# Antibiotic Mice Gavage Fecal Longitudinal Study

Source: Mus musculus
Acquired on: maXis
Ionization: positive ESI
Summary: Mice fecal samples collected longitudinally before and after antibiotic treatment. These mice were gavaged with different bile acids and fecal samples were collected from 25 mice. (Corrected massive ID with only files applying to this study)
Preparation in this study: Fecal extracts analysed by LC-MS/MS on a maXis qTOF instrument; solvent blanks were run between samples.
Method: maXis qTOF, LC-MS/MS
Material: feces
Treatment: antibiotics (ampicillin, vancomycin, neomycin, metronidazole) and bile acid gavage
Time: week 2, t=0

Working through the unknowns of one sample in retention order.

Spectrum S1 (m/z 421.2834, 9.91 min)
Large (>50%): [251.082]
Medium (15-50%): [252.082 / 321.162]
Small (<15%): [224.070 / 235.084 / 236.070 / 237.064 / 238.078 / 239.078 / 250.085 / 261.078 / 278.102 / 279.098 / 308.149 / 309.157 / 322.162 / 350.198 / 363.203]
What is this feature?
Tentatively 1-(2-ethylhexylamino)-4-(pentylamino)anthracene-9,10-dione, CCCCCNc1ccc(NCC(CC)CCCC)c2c1C(=O)c1ccccc1C2=O or a related isomer (C27H36N2O2, [M+H]+). This scan alone may not settle the call.
Structure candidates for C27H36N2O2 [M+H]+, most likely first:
1-(2-ethylhexylamino)-4-(pentylamino)anthracene-9,10-dione, CCCCCNc1ccc(NCC(CC)CCCC)c2c1C(=O)c1ccccc1C2=O 0.07
CCCCC(CC)CNc1ccc(NCCC(C)C)c2c1C(=O)c1ccccc1C2=O 0.03
CCCCCCCCNc1ccc(NCCCCC)c2c1C(=O)c1ccccc1C2=O (in silico) 0.03
none of these 0.87
Peak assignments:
236.070 C15H10NO2+ loss of C12H27N
250.085 C16H12NO2+ loss of C11H25N
251.082 C15H11N2O2+ loss of C12H26

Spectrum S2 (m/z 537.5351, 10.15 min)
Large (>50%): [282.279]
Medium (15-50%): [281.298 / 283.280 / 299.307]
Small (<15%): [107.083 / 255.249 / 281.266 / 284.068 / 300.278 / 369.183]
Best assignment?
Likely formula C34H68N2O2 ([M+H]+, ion C34H69N2O2+). This scan alone may not settle the call.
Structure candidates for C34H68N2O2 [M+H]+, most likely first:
N-[2-(hexadecanoylamino)ethyl]hexadecanamide, CCCCCCCCCCCCCCCC(=O)NCCNC(=O)CCCCCCCCCCCCCCC 0.45
none of these 0.55
Peak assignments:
282.279 C18H36NO+

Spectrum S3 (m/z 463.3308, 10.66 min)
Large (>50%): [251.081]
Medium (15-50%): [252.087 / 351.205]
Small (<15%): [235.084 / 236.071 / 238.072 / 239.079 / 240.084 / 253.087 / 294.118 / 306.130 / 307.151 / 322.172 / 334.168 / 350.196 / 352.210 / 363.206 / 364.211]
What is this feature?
Likely formula C30H42N2O2 ([M+H]+, ion C30H43N2O2+). This scan alone may not settle the call.
Structure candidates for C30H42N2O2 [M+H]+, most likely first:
1,4-bis(2-ethylhexylamino)anthracene-9,10-dione, CCCCC(CC)CNc1ccc(NCC(CC)CCCC)c2c1C(=O)c1ccccc1C2=O 0.15
1,4-bis(octylamino)anthracene-9,10-dione, CCCCCCCCNc1ccc(NCCCCCCCC)c2c1C(=O)c1ccccc1C2=O 0.12
none of these 0.73
Peak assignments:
251.081 C15H11N2O2+
351.205 C22H27N2O2+ loss of C8H16
363.206 C23H27N2O2+ loss of C7H16

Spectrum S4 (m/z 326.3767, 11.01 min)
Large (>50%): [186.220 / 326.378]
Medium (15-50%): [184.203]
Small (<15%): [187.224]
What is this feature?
Composition C22H48N+; not identified further. This scan alone may not settle the call.

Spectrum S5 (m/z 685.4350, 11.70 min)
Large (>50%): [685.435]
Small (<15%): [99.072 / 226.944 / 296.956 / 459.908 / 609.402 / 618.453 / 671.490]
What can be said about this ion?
Ion formula probably C42H63NaO4P+. This ion alone may not settle the call.

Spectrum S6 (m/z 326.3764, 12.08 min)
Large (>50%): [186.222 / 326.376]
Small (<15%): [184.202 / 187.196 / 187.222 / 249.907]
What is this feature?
Composition C22H48N+; not identified further. This scan alone may not settle the call.

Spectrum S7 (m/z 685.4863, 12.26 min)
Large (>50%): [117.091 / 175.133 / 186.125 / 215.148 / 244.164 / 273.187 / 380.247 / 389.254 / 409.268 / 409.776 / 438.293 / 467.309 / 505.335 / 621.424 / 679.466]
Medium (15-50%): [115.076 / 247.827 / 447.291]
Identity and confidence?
Low-mass fragments fit 117.091 C6H13O2+, 115.076 C6H11O2+.
